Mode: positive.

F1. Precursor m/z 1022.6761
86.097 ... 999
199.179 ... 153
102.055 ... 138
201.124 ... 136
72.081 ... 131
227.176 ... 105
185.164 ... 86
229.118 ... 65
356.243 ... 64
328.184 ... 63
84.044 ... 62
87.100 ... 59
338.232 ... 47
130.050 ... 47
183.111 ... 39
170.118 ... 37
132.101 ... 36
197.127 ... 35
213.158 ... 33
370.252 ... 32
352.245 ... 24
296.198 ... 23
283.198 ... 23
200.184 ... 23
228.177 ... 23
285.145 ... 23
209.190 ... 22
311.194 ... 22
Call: C52H92N7O13+; most likely C52H91N7O13 as [M+H]+. No structure assigned. Class: Peptidomimetics. Observed at 169 s.
Structure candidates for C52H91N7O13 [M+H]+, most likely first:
  Surfactin B, CC(C)CCCCCCCCC1CC(=O)NC(CCC(=O)O)C(=O)NC(CC(C)C)C(=O)NC(CC(C)C)C(=O)NC(C(C)C)C(=O)NC(CC(=O)O)C(=O)NC(CC(C)C)C(=O)NC(CC(C)C)C(=O)O1: 30%
  CCC(C)CCCCCCCC1CC(=O)NC(CCC(=O)O)C(=O)NC(CC(C)C)C(=O)NC(CC(C)C)C(=O)NC(C(C)C)C(=O)NC(CC(=O)O)C(=O)NC(CC(C)C)C(=O)NC(CC(C)C)C(=O)O1: 13%
  CCC(C)C1NC(=O)C(CC(C)C)NC(=O)C(CC(=O)O)NC(=O)C(C(C)C)NC(=O)C(CC(C)C)NC(=O)C(CC(C)C)NC(=O)C(CCC(=O)O)NC(=O)CC(CCCCCCCCC(C)C)OC1=O: 12%
  Surfactin, CCCCCCCCCCCC1CC(=O)NC(CCC(=O)O)C(=O)NC(CC(C)C)C(=O)NC(CC(C)C)C(=O)NC(C(C)C)C(=O)NC(CC(=O)O)C(=O)NC(CC(C)C)C(=O)NC(CC(C)C)C(=O)O1: 10%
  not listed: 35%

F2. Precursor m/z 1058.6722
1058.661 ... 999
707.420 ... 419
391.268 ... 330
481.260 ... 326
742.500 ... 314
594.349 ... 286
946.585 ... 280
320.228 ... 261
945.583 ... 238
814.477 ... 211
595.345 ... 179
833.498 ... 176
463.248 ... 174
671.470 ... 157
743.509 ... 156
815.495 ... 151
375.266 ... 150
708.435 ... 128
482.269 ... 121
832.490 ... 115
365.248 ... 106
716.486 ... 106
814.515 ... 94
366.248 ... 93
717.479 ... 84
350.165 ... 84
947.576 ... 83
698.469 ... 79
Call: [M+Na]+ of C53H93N7O13; a weak lead is CC(C)CCCCCCCCCCC1OC(=O)C(CC(C)C)NC(=O)C(CC(C)C)NC(=O)C(CC(=O)O)NC(=O)C(C(C)C)NC(=O)C(CC(C)C)NC(=O)C(CC(C)C)NC(=O)C(CCC(=O)O)NC1=O or something close to it. Observed at 169 s.

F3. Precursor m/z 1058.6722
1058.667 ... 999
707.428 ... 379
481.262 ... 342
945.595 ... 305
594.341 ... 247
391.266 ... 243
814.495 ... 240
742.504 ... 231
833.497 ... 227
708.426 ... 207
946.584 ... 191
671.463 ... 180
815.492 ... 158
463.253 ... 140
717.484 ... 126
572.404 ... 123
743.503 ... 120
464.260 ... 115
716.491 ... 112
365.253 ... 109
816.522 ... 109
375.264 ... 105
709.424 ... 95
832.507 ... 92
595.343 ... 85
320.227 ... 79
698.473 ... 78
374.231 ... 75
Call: C53H93N7NaO13+; most likely C53H93N7O13 as [M+Na]+. No structure assigned. A better scan would help confirm this. Observed at 172 s.

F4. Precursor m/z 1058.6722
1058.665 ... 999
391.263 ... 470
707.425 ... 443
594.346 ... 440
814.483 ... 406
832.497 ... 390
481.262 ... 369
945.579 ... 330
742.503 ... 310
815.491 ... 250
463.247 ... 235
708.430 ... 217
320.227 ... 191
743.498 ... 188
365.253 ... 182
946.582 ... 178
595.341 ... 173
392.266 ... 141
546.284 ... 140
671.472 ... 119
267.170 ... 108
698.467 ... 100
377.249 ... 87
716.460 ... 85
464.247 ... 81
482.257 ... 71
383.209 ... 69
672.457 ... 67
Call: [M+Na]+ of C53H93N7O13; a weak lead is CC(C)CCCCCCCCCCC1OC(=O)C(CC(C)C)NC(=O)C(CC(C)C)NC(=O)C(CC(=O)O)NC(=O)C(C(C)C)NC(=O)C(CC(C)C)NC(=O)C(CC(C)C)NC(=O)C(CCC(=O)O)NC1=O or something close to it. Class: Peptidomimetics. Observed at 170 s.

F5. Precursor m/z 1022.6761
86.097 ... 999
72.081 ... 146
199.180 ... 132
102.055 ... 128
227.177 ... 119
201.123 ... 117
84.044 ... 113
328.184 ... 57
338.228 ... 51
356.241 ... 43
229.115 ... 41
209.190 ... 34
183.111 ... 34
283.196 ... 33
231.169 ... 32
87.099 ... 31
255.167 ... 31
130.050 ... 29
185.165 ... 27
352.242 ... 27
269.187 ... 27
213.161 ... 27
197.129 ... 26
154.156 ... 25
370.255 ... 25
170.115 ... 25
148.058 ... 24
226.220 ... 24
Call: C52H92N7O13+; most likely C52H91N7O13 as [M+H]+. No structure assigned. Class: Peptidomimetics. Observed at 169 s.
Structure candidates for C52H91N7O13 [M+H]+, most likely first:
  Surfactin B, CC(C)CCCCCCCCC1CC(=O)NC(CCC(=O)O)C(=O)NC(CC(C)C)C(=O)NC(CC(C)C)C(=O)NC(C(C)C)C(=O)NC(CC(=O)O)C(=O)NC(CC(C)C)C(=O)NC(CC(C)C)C(=O)O1: 30%
  CCC(C)CCCCCCCC1CC(=O)NC(CCC(=O)O)C(=O)NC(CC(C)C)C(=O)NC(CC(C)C)C(=O)NC(C(C)C)C(=O)NC(CC(=O)O)C(=O)NC(CC(C)C)C(=O)NC(CC(C)C)C(=O)O1: 13%
  CCC(C)C1NC(=O)C(CC(C)C)NC(=O)C(CC(=O)O)NC(=O)C(C(C)C)NC(=O)C(CC(C)C)NC(=O)C(CC(C)C)NC(=O)C(CCC(=O)O)NC(=O)CC(CCCCCCCCC(C)C)OC1=O: 12%
  Surfactin, CCCCCCCCCCCC1CC(=O)NC(CCC(=O)O)C(=O)NC(CC(C)C)C(=O)NC(CC(C)C)C(=O)NC(C(C)C)C(=O)NC(CC(=O)O)C(=O)NC(CC(C)C)C(=O)NC(CC(C)C)C(=O)O1: 10%
  not listed: 35%

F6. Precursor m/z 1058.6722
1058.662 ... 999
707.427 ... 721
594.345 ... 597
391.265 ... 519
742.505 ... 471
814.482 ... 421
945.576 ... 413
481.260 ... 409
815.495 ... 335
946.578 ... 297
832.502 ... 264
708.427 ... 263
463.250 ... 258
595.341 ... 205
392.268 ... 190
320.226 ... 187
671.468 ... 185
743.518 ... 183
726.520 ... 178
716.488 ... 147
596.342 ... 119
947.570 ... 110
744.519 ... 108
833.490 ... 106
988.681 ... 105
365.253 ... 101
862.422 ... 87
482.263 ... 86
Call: [M+Na]+ of C53H93N7O13; a weak lead is CC(C)CCCCCCCCCCC1OC(=O)C(CC(C)C)NC(=O)C(CC(C)C)NC(=O)C(CC(=O)O)NC(=O)C(C(C)C)NC(=O)C(CC(C)C)NC(=O)C(CC(C)C)NC(=O)C(CCC(=O)O)NC1=O or something close to it. Observed at 170 s.

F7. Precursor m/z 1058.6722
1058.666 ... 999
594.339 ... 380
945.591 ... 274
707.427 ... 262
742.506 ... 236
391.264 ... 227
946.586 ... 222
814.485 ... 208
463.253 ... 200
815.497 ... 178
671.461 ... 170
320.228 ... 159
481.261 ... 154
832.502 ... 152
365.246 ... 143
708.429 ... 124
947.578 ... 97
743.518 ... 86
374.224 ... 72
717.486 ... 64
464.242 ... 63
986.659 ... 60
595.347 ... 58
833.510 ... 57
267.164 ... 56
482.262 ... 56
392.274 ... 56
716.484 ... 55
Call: [M+Na]+ of C53H93N7O13; a weak lead is CC(C)CCCCCCCCCCC1OC(=O)C(CC(C)C)NC(=O)C(CC(C)C)NC(=O)C(CC(=O)O)NC(=O)C(C(C)C)NC(=O)C(CC(C)C)NC(=O)C(CC(C)C)NC(=O)C(CCC(=O)O)NC1=O or something close to it. Observed at 174 s.

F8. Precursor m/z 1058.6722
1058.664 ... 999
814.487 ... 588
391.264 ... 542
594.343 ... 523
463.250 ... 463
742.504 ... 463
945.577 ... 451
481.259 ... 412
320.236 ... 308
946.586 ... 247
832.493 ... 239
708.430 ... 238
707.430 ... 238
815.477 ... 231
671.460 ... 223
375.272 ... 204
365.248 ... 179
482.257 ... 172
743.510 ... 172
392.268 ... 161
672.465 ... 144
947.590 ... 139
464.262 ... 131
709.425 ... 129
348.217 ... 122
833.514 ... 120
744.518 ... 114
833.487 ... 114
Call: [M+Na]+ of C53H93N7O13; a weak lead is CC(C)CCCCCCCCCCC1OC(=O)C(CC(C)C)NC(=O)C(CC(C)C)NC(=O)C(CC(=O)O)NC(=O)C(C(C)C)NC(=O)C(CC(C)C)NC(=O)C(CC(C)C)NC(=O)C(CCC(=O)O)NC1=O or something close to it. Class: Peptidomimetics. Observed at 168 s.
Structure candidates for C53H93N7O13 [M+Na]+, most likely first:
  Surfactin C, CC(C)CCCCCCCCCC1CC(O)=NC(CCC(=O)O)C(O)=NC(CC(C)C)C(O)=NC(CC(C)C)C(O)=NC(C(C)C)C(O)=NC(CC(=O)O)C(O)=NC(CC(C)C)C(O)=NC(CC(C)C)C(=O)O1: 16%
  CC(C)CCCCCCCCCCC1OC(=O)C(CC(C)C)NC(=O)C(CC(C)C)NC(=O)C(CC(=O)O)NC(=O)C(C(C)C)NC(=O)C(CC(C)C)NC(=O)C(CC(C)C)NC(=O)C(CCC(=O)O)NC1=O: 10%
  CCC(C)CCCCCCCCC1CC(O)=NC(CCC(=O)O)C(O)=NC(CC(C)C)C(O)=NC(CC(C)C)C(O)=NC(C(C)C)C(O)=NC(CC(=O)O)C(O)=NC(CC(C)C)C(O)=NC(CC(C)C)C(=O)O1: 6%
  CCCCCCCCCCCCC1CC(=O)NC(CCC(=O)O)C(=O)NC(CC(C)C)C(=O)NC(CC(C)C)C(=O)NC(C(C)C)C(=O)NC(CC(=O)O)C(=O)NC(CC(C)C)C(=O)NC(CC(C)C)C(=O)O1: 3%
  not listed: 65%

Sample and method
Sample origin: Antarctic bacteria
Instrument: Agilent QTOF
Study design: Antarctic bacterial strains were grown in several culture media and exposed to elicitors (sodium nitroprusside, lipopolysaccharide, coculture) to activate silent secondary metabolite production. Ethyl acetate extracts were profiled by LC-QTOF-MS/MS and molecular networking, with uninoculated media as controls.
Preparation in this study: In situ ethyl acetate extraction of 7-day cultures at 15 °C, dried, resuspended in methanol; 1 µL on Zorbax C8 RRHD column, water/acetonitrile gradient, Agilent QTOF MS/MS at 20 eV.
Medium: M2
Treatment: lipopolysaccharide (LPS)
Dataset: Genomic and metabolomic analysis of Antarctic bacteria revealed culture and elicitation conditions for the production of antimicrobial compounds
Keywords: Metabolome, Antarctic, Bacteria
